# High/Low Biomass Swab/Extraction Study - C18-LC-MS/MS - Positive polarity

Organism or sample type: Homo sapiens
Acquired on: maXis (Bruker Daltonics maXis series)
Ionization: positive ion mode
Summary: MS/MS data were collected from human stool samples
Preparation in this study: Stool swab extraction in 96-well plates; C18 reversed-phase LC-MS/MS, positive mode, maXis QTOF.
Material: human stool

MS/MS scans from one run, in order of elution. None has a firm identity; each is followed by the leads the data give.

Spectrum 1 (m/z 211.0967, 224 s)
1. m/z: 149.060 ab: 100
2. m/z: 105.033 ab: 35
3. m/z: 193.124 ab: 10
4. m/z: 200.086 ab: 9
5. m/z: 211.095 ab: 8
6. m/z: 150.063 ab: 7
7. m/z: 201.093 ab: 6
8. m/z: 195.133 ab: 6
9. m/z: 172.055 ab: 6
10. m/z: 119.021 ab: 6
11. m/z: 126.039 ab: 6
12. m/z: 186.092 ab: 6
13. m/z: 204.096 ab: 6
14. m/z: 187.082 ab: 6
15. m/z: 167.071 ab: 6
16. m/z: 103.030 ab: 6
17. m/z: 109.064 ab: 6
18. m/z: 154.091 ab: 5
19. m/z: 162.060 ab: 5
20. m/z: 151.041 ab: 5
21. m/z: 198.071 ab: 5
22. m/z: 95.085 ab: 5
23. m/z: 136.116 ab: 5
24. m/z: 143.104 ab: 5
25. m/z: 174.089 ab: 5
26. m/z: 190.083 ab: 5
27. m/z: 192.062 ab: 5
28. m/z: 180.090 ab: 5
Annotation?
C11H15O4+; most likely C11H14O4 as [M+H]+. No structure assigned. Confidence 0.77.
Possible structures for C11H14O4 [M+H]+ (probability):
  2-(2-Hydroxyethoxy)ethyl benzoate, O=C(OCCOCCO)c1ccccc1 29%
  none of these 71%
Peaks:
  95.085: C7H11+ (C4H4O4 lost)
  105.033: C7H5O+ (C4H10O3 lost)
  109.064: C7H9O+ (C4H6O3 lost)
  149.060: C9H9O2+ (C2H6O2 lost)
  167.071: C9H11O3+ (C2H4O lost)
  211.095: C11H15O4+ (precursor)

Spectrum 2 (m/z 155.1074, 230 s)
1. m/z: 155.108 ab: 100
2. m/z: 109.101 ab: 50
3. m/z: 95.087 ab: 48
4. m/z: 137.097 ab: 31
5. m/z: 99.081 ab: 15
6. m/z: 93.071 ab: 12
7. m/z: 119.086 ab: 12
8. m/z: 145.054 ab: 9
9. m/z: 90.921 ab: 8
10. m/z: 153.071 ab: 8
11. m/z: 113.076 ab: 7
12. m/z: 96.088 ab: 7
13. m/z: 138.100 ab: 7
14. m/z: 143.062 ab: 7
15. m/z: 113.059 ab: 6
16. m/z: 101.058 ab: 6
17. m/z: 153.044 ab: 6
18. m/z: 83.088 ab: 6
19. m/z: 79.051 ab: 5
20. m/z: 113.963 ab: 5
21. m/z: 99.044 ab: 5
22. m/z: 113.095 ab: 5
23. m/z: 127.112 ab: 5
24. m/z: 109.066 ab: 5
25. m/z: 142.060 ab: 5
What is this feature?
C9H15O2+; most likely C9H14O2 as [M+H]+. No structure assigned. Confidence 0.87.
Possible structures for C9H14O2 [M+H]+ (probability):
  5-pent-1-enyloxolan-2-one, CCCC=CC1CCC(=O)O1 13%
  5-(3-methylbut-1-enyl)oxolan-2-one, CC(C)C=CC1CCC(=O)O1 4%
  none of these 83%
Peaks:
  93.071: C7H9+ (C2H6O2 lost)
  95.087: C7H11+ (C2H4O2 lost)
  99.044: C5H7O2+ (C4H8 lost)
  99.081: C6H11O+ (C3H4O lost)
  101.058: C5H9O2+ (C4H6 lost)
  109.066: C7H9O+ (C2H6O lost)
  109.101: C8H13+ (CH2O2 lost)
  113.059: C6H9O2+ (C3H6 lost)
  113.095: C7H13O+ (C2H2O lost)
  119.086: C9H11+ (2 H2O lost)
  127.112: C8H15O+ (CO lost)
  137.097: C9H13O+ (H2O lost)
  155.108: C9H15O2+ (precursor)

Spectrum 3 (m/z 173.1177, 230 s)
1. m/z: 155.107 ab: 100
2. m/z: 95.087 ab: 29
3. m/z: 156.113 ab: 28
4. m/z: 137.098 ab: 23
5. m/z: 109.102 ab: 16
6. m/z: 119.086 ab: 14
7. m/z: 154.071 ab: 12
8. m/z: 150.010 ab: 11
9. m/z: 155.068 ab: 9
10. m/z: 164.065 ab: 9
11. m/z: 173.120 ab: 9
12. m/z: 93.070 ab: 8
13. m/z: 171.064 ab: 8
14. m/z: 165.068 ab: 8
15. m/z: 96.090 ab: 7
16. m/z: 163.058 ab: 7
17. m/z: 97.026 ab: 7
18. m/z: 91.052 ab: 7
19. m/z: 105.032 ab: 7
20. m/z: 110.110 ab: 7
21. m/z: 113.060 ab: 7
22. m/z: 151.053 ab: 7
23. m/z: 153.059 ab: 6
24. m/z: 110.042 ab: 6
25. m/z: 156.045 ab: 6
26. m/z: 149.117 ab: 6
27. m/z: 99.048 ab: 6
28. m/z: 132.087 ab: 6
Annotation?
C9H17O3+; most likely C9H16O3 as [M+H]+. No structure assigned. A better scan would help confirm this. Confidence 0.85.
Peaks:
  93.070: C7H9+ (C2H8O3 lost)
  95.087: C7H11+ (C2H6O3 lost)
  109.102: C8H13+ (CH2O2 + H2O lost)
  113.060: C6H9O2+ (C3H8O lost)
  119.086: C9H11+ (3 H2O lost)
  137.098: C9H13O+ (2 H2O lost)
  155.107: C9H15O2+ (H2O lost)

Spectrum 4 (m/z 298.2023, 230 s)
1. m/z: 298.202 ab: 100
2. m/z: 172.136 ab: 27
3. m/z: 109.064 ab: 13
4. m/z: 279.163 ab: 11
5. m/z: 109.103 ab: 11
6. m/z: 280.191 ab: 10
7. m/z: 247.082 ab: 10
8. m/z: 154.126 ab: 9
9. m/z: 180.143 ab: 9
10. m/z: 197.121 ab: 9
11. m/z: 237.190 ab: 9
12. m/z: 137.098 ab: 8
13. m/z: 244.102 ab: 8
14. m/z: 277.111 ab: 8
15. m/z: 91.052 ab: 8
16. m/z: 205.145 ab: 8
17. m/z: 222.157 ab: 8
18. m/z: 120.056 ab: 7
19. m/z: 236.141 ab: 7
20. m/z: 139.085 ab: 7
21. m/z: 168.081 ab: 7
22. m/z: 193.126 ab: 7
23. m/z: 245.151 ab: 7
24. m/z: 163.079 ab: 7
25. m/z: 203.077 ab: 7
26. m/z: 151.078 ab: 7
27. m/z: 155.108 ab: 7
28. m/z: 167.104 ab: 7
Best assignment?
Best ion formula, uncertain: C16H28NO4+.

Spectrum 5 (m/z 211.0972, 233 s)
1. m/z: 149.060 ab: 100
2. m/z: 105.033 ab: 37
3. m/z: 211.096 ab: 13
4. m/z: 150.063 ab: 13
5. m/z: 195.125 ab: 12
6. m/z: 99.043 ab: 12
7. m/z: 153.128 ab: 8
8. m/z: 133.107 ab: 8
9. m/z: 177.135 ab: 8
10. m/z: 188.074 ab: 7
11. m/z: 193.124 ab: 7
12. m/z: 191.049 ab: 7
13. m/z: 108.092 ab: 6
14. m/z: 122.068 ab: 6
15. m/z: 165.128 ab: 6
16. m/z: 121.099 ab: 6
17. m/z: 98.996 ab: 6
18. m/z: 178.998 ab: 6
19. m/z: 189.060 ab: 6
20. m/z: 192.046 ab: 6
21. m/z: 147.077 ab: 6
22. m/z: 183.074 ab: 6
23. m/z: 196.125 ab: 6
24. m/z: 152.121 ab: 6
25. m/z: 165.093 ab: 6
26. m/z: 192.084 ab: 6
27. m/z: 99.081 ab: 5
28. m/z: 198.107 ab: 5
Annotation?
C11H15O4+; most likely C11H14O4 as [M+H]+. No structure assigned. Confidence 0.81.
Possible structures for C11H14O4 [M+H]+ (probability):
  2-(2-Hydroxyethoxy)ethyl benzoate, O=C(OCCOCCO)c1ccccc1 29%
  none of these 71%
Peaks:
  99.043: C5H7O2+ (C6H8O2 lost)
  99.081: C6H11O+ (C5H4O3 lost)
  105.033: C7H5O+ (C4H10O3 lost)
  149.060: C9H9O2+ (C2H6O2 lost)
  211.096: C11H15O4+ (precursor)

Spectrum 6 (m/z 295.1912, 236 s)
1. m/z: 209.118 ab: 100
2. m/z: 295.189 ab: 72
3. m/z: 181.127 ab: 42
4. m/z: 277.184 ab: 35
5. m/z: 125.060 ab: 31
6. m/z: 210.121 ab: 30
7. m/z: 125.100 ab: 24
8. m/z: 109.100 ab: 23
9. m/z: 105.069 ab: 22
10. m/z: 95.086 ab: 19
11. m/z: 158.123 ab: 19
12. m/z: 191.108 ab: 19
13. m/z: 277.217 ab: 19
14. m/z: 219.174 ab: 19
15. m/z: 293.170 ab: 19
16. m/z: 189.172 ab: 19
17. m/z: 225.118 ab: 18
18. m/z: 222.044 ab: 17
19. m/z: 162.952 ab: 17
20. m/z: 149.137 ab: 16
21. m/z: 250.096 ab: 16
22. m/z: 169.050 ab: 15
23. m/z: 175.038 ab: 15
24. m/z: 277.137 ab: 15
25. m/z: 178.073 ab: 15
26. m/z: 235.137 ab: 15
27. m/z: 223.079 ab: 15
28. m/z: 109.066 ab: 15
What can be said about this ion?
Best ion formula, uncertain: C17H27O4+.

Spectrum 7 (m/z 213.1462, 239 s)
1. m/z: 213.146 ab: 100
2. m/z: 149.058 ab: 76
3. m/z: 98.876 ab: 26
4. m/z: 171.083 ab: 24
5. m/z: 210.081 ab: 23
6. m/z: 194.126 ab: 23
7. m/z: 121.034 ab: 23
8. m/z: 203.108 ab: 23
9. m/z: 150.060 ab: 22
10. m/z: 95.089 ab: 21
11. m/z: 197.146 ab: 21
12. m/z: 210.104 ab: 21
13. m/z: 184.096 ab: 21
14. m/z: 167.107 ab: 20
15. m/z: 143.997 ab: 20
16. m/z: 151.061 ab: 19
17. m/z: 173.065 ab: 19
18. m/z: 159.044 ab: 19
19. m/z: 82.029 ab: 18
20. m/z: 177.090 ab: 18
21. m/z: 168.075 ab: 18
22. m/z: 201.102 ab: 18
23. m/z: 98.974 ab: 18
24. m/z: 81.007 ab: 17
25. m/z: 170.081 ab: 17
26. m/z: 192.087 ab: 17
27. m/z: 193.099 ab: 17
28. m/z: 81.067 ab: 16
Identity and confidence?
Unknown.

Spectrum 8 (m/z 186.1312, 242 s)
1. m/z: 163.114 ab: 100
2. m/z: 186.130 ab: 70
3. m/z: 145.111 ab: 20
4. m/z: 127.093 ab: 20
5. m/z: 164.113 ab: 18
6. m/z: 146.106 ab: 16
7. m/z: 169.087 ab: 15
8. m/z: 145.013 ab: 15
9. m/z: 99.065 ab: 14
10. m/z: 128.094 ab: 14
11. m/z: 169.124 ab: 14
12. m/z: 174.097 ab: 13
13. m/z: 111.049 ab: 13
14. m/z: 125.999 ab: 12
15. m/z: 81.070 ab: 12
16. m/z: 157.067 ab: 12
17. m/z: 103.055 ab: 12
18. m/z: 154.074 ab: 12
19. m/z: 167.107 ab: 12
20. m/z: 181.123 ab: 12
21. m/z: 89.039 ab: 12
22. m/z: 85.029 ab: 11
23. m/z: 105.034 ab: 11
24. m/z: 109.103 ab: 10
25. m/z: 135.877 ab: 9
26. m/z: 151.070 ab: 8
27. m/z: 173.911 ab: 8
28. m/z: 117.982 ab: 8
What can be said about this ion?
Small ions: 81.070 C6H9+.
